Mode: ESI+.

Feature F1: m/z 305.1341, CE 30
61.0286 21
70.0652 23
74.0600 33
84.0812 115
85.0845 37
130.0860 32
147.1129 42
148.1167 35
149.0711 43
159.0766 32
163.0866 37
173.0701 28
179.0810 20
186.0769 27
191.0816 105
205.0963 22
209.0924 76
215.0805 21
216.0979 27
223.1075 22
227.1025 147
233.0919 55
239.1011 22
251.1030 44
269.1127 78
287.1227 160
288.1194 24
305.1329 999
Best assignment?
Likely formula C12H20N2O7 ([M+H]+, ion C12H21N2O7+). Likely class: Diazines. RT = 1.1 min.
Assigned peaks: 61.0286 C2H5O2+; 70.0652 C4H8N+; 74.0600 C3H8NO+; 84.0812 C5H10N+; 130.0860 C6H12NO2+; 147.1129 C6H15N2O2+; 149.0711 C8H9N2O+; 159.0766 C6H11N2O3+; 163.0866 C9H11N2O+; 173.0701 C10H9N2O+; 179.0810 C9H11N2O2+; 186.0769 C8H12NO4+; 191.0816 C10H11N2O2+; 209.0924 C10H13N2O3+ (loss of C2H8O4); 223.1075 C11H15N2O3+ (loss of CH6O4); 227.1025 C10H15N2O4+ (loss of C2H6O3); 233.0919 C12H13N2O3+ (loss of H8O4); 251.1030 C12H15N2O4+ (loss of 3 H2O); 269.1127 C12H17N2O5+ (loss of 2 H2O); 305.1329 C12H21N2O7+ (precursor)
Ranked candidates for C12H20N2O7 [M+H]+: OCC(O)C(O)Cc1cncc(C(O)C(O)C(O)CO)n1 9%; Deoxyfructosazine, OCC(O)C(O)Cc1cnc(C(O)C(O)C(O)CO)cn1 5%; other 86%

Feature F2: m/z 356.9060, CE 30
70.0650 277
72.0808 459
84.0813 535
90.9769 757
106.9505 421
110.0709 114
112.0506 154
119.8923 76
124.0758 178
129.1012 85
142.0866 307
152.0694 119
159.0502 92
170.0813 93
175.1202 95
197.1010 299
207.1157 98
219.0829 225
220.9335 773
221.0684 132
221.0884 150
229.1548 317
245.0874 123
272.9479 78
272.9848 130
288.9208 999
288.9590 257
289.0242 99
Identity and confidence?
Low-mass fragments fit 142.0866 C7H12NO2+, 124.0758 C7H10NO+, 112.0506 C4H6N3O+, 110.0709 C5H8N3+, 84.0813 C5H10N+, 72.0808 C4H10N+, 70.0650 C4H8N+. No confident formula. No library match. RT = 1.0 min

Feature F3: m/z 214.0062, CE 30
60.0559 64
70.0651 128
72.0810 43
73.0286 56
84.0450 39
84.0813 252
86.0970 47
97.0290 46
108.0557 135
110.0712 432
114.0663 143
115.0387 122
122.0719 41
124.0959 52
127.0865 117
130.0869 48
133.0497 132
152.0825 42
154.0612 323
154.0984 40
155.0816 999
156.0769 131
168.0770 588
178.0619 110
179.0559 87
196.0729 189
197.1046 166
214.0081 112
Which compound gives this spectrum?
No confident formula. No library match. The spectrum may be mixed. RT = 1.0 min

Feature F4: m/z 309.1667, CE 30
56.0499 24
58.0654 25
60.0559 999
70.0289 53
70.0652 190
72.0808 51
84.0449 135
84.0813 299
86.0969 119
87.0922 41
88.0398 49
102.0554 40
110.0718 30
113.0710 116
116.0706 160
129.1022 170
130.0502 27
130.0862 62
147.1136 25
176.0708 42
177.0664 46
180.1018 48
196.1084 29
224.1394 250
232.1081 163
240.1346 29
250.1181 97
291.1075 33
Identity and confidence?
Formula candidates: C13H21N6O3+ 0.53. The first would be C13H20N6O3 as [M+H]+. Under C13H21N6O3+: fragment formulas: 250.1181 C12H16N3O3+, 232.1081 C12H14N3O2+, 224.1394 C11H18N3O2+, 180.1018 C10H14NO2+, 177.0664 C9H9N2O2+, 176.0708 C10H10NO2+, 130.0862 C6H12NO2+, 129.1022 C6H13N2O+, 116.0706 C5H10NO2+, 113.0710 C5H9N2O+, 88.0398 C3H6NO2+, 87.0922 C4H11N2+, 86.0969 C5H12N+, 84.0813 C5H10N+, 84.0449 C4H6NO+, 72.0808 C4H10N+, 70.0652 C4H8N+, 70.0289 C3H4NO+. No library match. RT = 1.5 min

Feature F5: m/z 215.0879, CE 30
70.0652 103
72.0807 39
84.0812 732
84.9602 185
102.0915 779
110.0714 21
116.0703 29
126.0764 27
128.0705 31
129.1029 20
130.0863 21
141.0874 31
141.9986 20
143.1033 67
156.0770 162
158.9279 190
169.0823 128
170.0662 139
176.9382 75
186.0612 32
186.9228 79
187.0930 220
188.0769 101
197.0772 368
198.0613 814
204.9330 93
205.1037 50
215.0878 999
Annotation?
Precursor loses NH3 to 198.0613, H2O to 197.0772, CO to 187.0930, CH3NO to 170.0662. No confident formula. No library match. RT = 1.0 min

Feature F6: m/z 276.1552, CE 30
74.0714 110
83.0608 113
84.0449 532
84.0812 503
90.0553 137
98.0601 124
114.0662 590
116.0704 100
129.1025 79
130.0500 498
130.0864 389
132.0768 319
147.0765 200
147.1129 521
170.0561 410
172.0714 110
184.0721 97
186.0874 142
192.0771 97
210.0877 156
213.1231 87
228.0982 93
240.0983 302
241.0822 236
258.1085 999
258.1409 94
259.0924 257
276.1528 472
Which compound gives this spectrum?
Tentative composition C11H22N3O5+. Likely class: Carboxylic acids and derivatives. The spectrum may be mixed. RT = 1.1 min.
Assigned peaks: 83.0608 C4H7N2+; 84.0449 C4H6NO+; 84.0812 C5H10N+; 90.0553 C3H8NO2+; 98.0601 C5H8NO+; 114.0662 C4H8N3O+; 129.1025 C6H13N2O+; 130.0500 C5H8NO3+; 130.0864 C6H12NO2+; 132.0768 C4H10N3O2+; 147.0765 C5H11N2O3+; 147.1129 C6H15N2O2+; 172.0714 C6H10N3O3+; 186.0874 C7H12N3O3+ (loss of C4H10O2); 192.0771 C9H10N3O2+ (loss of C2H12O3); 210.0877 C9H12N3O3+ (loss of C2H10O2); 213.1231 C10H17N2O3+ (loss of CH5NO2); 228.0982 C9H14N3O4+ (loss of C2H8O); 276.1528 C11H22N3O5+ (precursor)

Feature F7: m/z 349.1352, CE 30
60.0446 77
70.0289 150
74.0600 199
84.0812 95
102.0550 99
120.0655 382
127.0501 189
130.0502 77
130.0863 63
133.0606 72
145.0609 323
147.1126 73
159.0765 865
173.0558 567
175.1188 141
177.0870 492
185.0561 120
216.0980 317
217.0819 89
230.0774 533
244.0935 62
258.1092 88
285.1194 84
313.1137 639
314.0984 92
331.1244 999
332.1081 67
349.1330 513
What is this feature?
Precursor loses H2O to 331.1244, 2 H2O to 313.1137. Low-mass fragments fit 173.0558 C6H9N2O4+, 159.0765 C6H11N2O3+, 147.1126 C6H15N2O2+, 145.0609 C5H9N2O3+, 130.0863 C6H12NO2+, 130.0502 C5H8NO3+, 127.0501 C5H7N2O2+, 120.0655 C4H10NO3+, 102.0550 C4H8NO2+, 84.0812 C5H10N+, 74.0600 C3H8NO+, 70.0289 C3H4NO+, 60.0446 C2H6NO+. No confident formula. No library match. RT = 1.1 min

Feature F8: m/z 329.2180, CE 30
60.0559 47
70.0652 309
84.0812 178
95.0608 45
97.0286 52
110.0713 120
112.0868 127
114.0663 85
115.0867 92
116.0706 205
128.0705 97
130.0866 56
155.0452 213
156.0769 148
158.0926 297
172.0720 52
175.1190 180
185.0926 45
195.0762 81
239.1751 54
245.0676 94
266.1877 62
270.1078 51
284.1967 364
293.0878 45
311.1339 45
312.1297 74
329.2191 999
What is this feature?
Precursor loses CH3NO to 284.1967. Low-mass fragments fit 172.0720 C6H10N3O3+, 158.0926 C6H12N3O2+, 156.0769 C6H10N3O2+, 155.0452 C6H7N2O3+, 130.0866 C6H12NO2+, 128.0705 C6H10NO2+, 116.0706 C5H10NO2+, 115.0867 C5H11N2O+, 114.0663 C4H8N3O+, 112.0868 C5H10N3+, 110.0713 C5H8N3+, 97.0286 C5H5O2+, 95.0608 C5H7N2+, 84.0812 C5H10N+, 70.0652 C4H8N+. Formula candidates: C15H29N4O4+ 0.31. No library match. The spectrum may be mixed. RT = 1.1 min

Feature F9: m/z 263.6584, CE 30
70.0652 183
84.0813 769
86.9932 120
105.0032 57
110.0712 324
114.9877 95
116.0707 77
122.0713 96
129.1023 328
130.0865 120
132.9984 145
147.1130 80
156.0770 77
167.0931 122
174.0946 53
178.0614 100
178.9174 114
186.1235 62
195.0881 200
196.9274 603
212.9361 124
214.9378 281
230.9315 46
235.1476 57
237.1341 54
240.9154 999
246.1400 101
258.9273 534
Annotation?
No confident formula. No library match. RT = 0.9 min

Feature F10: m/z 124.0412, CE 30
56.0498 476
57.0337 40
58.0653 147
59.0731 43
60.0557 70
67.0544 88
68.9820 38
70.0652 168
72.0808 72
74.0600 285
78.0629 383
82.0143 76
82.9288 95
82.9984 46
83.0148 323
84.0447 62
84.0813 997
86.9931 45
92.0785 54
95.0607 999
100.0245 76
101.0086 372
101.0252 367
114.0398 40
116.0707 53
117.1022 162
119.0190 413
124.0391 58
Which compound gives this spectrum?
Low-mass fragments fit 84.0447 C4H6NO+, 74.0600 C3H8NO+, 58.0653 C3H8N+. No confident formula. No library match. The spectrum may be mixed. RT = 0.9 min

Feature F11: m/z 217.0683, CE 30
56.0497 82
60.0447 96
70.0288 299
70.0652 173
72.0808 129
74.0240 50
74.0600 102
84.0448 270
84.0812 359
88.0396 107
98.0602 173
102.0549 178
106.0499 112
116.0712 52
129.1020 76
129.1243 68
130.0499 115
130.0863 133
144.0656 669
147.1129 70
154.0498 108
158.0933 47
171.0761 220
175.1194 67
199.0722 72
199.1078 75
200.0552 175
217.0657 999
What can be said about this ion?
Low-mass fragments fit 171.0761 C7H11N2O3+, 144.0656 C6H10NO3+, 106.0499 C3H8NO3+, 98.0602 C5H8NO+, 88.0396 C3H6NO2+, 84.0448 C4H6NO+, 74.0600 C3H8NO+, 74.0240 C2H4NO2+, 70.0652 C4H8N+, 70.0288 C3H4NO+, 60.0447 C2H6NO+, 56.0497 C3H6N+. No confident formula. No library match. RT = 1.1 min

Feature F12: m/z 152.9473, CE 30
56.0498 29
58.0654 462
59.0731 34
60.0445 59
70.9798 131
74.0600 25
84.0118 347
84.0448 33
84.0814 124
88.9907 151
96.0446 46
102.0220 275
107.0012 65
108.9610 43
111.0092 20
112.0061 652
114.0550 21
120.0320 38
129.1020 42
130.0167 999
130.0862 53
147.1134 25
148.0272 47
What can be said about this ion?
No confident formula. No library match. The spectrum may be mixed. RT = 1.0 min

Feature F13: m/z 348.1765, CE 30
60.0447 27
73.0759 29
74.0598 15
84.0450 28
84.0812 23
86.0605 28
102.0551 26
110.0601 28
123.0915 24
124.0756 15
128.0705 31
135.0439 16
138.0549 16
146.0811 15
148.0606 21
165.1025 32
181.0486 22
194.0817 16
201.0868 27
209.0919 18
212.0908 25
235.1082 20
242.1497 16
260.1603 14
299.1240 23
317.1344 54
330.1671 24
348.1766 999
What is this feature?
Tentative composition C14H26N3O7+. RT = 1.2 min.
Assigned peaks: 60.0447 C2H6NO+; 73.0759 C3H9N2+; 74.0598 C3H8NO+; 84.0450 C4H6NO+; 84.0812 C5H10N+; 86.0605 C4H8NO+; 102.0551 C4H8NO2+; 110.0601 C6H8NO+; 123.0915 C7H11N2+; 124.0756 C7H10NO+; 128.0705 C6H10NO2+; 135.0439 C8H7O2+; 138.0549 C7H8NO2+; 146.0811 C6H12NO3+; 148.0606 C5H10NO4+; 165.1025 C9H13N2O+; 181.0486 C7H7N3O3+•; 201.0868 C8H13N2O4+; 235.1082 C12H15N2O3+; 242.1497 C11H20N3O3+; 260.1603 C11H22N3O4+ (loss of C3H4O3); 299.1240 C13H19N2O6+ (loss of CH7NO); 317.1344 C13H21N2O7+ (loss of CH5N); 330.1671 C14H24N3O6+ (loss of H2O); 348.1766 C14H26N3O7+ (precursor)

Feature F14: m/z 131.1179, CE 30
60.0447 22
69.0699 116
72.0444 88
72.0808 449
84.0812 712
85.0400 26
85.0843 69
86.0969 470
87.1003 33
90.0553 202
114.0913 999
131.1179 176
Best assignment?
Tentative composition C6H15N2O+. The call may need more than this one scan. RT = 1.1 min.
Assigned peaks: 69.0699 C5H9+ (loss of CH6N2O); 72.0444 C3H6NO+ (loss of C3H9N); 72.0808 C4H10N+ (loss of C2H5NO); 84.0812 C5H10N+ (loss of CH5NO); 86.0969 C5H12N+ (loss of CH3NO); 114.0913 C6H12NO+ (loss of NH3); 131.1179 C6H15N2O+ (precursor)
Ranked candidates for C6H14N2O [M+H]+: N-acetylputrescine, CC(=O)NCCCCN 13%; N-(5-aminopentyl)formamide, NCCCCCNC=O 3%; other 84%

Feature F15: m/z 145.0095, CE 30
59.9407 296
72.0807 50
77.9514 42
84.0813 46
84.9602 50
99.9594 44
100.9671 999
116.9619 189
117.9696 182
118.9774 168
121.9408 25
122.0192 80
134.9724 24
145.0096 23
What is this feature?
Reads as inorganic or metal-containing ion. The spectrum may be mixed. RT = 0.9 min

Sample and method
Acquired on: Thermo Q Exactive Orbitrap
Preparation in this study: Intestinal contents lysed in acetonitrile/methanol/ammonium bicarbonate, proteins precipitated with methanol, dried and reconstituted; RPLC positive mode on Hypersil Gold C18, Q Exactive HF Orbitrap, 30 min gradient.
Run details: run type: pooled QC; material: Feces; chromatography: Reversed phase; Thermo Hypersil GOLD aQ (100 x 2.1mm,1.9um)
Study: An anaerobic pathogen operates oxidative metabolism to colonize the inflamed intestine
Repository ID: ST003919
